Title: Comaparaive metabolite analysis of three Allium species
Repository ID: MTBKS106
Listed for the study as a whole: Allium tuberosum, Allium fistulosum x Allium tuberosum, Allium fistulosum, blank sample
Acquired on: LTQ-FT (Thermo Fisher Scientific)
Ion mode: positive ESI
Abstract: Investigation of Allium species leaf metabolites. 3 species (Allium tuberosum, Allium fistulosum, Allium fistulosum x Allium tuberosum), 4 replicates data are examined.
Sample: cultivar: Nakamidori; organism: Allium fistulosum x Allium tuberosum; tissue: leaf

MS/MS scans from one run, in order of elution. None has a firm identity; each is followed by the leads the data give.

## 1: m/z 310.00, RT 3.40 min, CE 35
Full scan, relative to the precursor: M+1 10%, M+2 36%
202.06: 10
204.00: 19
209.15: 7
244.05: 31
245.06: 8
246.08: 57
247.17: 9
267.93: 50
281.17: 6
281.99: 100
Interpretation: Reads as inorganic or metal-containing ion. This scan alone may not settle the call. (p = 0.78)

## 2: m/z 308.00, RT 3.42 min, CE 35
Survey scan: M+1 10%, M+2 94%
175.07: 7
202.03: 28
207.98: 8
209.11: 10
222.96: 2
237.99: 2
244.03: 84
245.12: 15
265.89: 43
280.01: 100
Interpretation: Reads as inorganic or metal-containing ion. This scan alone may not settle the call. (p = 0.78)

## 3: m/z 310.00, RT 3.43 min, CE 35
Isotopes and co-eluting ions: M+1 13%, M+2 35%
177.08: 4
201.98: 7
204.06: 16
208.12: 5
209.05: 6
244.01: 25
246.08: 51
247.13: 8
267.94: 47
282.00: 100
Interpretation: Reads as inorganic or metal-containing ion. This scan alone may not settle the call. (p = 0.78)

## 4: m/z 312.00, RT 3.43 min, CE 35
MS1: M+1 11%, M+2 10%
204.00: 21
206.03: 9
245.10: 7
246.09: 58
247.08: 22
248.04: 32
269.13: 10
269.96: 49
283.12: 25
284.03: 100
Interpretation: Reads as inorganic or metal-containing ion. This scan alone may not settle the call. (p = 0.78)

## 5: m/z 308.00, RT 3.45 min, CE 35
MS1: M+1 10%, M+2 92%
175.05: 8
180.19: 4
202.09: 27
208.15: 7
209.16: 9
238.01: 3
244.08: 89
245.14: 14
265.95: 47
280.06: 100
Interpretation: Reads as inorganic or metal-containing ion. This scan alone may not settle the call. (p = 0.78)

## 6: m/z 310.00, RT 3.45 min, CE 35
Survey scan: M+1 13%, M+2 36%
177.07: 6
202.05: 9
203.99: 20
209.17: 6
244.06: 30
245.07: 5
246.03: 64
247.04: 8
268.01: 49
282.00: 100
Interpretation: Reads as inorganic or metal-containing ion. This scan alone may not settle the call. (p = 0.78)

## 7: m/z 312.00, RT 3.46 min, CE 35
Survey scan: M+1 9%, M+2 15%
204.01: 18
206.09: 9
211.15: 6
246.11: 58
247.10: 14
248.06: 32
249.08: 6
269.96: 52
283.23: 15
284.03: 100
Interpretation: Reads as inorganic or metal-containing ion. This scan alone may not settle the call. (p = 0.78)

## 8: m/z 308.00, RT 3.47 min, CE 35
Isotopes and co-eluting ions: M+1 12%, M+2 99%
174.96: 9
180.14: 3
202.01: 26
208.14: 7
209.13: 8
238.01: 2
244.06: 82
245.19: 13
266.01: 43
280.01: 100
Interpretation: Reads as inorganic or metal-containing ion. This scan alone may not settle the call. (p = 0.78)

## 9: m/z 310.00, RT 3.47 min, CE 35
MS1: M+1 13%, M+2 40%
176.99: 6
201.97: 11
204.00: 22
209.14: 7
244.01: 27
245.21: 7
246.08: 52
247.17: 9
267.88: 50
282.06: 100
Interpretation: Reads as inorganic or metal-containing ion. This scan alone may not settle the call. (p = 0.78)

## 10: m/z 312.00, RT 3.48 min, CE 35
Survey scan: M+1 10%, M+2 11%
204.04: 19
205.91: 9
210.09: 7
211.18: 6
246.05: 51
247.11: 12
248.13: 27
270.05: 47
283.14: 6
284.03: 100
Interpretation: Reads as inorganic or metal-containing ion. This scan alone may not settle the call. (p = 0.78)

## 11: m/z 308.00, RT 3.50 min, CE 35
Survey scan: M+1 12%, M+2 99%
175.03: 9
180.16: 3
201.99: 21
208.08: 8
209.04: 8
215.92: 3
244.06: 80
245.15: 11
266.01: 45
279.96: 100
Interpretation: Reads as inorganic or metal-containing ion. This scan alone may not settle the call. (p = 0.78)

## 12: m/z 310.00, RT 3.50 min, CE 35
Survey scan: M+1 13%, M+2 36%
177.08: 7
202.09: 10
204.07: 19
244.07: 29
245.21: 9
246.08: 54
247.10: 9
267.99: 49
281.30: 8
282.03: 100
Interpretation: Reads as inorganic or metal-containing ion. This scan alone may not settle the call. (p = 0.78)

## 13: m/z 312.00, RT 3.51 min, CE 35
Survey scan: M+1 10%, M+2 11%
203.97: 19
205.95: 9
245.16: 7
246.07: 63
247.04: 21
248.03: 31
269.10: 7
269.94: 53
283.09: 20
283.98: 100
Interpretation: Reads as inorganic or metal-containing ion. This scan alone may not settle the call. (p = 0.78)

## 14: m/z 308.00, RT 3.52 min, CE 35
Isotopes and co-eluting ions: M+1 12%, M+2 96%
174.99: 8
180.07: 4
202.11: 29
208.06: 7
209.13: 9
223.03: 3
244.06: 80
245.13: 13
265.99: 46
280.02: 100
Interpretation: Reads as inorganic or metal-containing ion. This scan alone may not settle the call. (p = 0.78)

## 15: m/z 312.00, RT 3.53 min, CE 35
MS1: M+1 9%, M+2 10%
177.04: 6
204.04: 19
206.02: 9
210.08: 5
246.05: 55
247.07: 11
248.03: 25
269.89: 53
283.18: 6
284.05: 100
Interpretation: Reads as inorganic or metal-containing ion. This scan alone may not settle the call. (p = 0.78)

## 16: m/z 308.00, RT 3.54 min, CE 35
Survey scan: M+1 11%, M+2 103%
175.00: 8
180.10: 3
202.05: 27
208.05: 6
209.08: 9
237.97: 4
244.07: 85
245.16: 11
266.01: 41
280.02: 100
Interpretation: Reads as inorganic or metal-containing ion. This scan alone may not settle the call. (p = 0.78)

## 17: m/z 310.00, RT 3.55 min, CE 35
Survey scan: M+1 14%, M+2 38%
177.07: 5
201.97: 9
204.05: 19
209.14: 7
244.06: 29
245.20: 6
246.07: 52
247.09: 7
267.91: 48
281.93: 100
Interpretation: Reads as inorganic or metal-containing ion. This scan alone may not settle the call. (p = 0.78)

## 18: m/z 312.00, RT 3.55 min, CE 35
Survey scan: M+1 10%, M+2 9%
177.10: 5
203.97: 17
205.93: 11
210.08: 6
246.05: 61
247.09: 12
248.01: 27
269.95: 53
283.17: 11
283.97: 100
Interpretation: Reads as inorganic or metal-containing ion. This scan alone may not settle the call. (p = 0.78)

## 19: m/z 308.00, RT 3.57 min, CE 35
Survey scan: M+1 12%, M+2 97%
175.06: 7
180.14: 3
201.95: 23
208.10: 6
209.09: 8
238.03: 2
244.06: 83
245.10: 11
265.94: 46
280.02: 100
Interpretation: Reads as inorganic or metal-containing ion. This scan alone may not settle the call. (p = 0.78)

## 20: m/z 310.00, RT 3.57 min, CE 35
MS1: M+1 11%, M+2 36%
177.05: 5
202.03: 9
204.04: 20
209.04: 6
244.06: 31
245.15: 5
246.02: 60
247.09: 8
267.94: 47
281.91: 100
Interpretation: Reads as inorganic or metal-containing ion. This scan alone may not settle the call. (p = 0.78)

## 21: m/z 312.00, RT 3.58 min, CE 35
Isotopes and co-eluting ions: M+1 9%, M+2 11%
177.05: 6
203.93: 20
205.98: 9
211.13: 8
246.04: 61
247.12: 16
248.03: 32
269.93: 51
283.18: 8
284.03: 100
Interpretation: Reads as inorganic or metal-containing ion. This scan alone may not settle the call. (p = 0.78)

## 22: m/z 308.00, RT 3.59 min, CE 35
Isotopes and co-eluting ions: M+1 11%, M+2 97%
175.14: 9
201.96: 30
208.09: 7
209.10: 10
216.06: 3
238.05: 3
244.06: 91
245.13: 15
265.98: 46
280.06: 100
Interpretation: Reads as inorganic or metal-containing ion. This scan alone may not settle the call. (p = 0.78)

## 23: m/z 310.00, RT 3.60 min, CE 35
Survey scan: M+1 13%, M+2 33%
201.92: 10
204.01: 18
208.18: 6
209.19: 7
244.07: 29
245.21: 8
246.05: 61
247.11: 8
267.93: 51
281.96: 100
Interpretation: Reads as inorganic or metal-containing ion. This scan alone may not settle the call. (p = 0.78)

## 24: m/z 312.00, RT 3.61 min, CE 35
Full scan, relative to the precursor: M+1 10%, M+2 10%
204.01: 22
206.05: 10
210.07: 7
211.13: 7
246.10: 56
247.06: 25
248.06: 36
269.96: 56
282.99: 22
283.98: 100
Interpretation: Reads as inorganic or metal-containing ion. This scan alone may not settle the call. (p = 0.78)

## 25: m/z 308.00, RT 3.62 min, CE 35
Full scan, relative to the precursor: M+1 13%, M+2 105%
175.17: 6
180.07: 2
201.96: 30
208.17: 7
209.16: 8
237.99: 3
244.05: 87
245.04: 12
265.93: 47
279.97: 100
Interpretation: Reads as inorganic or metal-containing ion. This scan alone may not settle the call. (p = 0.78)

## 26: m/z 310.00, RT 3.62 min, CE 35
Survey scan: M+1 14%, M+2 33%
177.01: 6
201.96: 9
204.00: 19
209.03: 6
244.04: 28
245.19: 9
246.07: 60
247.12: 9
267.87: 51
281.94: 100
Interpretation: Reads as inorganic or metal-containing ion. This scan alone may not settle the call. (p = 0.78)

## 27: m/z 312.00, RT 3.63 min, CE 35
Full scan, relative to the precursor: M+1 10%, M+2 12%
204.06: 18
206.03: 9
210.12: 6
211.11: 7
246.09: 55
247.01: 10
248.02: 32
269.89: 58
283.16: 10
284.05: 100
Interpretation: Reads as inorganic or metal-containing ion. This scan alone may not settle the call. (p = 0.78)

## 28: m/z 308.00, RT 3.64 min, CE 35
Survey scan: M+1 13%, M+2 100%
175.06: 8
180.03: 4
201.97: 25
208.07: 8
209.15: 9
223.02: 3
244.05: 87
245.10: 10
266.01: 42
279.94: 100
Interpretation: Reads as inorganic or metal-containing ion. This scan alone may not settle the call. (p = 0.78)

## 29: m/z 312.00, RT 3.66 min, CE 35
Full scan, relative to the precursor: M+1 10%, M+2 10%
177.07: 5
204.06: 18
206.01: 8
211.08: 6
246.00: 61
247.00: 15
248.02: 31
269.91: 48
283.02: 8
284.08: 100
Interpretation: Reads as inorganic or metal-containing ion. This scan alone may not settle the call. (p = 0.78)

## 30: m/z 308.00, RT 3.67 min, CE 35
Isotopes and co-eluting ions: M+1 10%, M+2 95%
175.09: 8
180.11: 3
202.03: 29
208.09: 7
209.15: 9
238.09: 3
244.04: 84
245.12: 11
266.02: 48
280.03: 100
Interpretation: Reads as inorganic or metal-containing ion. This scan alone may not settle the call. (p = 0.78)

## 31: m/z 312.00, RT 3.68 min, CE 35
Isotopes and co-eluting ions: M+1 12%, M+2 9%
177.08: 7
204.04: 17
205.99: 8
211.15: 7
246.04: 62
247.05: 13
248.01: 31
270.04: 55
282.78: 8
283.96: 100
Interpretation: Reads as inorganic or metal-containing ion. This scan alone may not settle the call. (p = 0.78)

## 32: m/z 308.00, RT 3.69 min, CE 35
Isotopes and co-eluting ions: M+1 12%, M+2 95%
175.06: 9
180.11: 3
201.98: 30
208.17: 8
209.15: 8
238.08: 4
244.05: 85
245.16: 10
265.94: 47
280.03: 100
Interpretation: Reads as inorganic or metal-containing ion. This scan alone may not settle the call. (p = 0.78)

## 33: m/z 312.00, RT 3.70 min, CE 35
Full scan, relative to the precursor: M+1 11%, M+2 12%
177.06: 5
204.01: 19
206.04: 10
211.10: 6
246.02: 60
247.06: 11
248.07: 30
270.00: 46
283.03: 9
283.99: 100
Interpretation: Reads as inorganic or metal-containing ion. This scan alone may not settle the call. (p = 0.78)

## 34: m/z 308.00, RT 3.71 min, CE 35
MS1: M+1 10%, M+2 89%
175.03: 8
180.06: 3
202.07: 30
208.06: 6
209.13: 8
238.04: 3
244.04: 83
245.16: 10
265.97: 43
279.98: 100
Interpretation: Reads as inorganic or metal-containing ion. This scan alone may not settle the call. (p = 0.78)
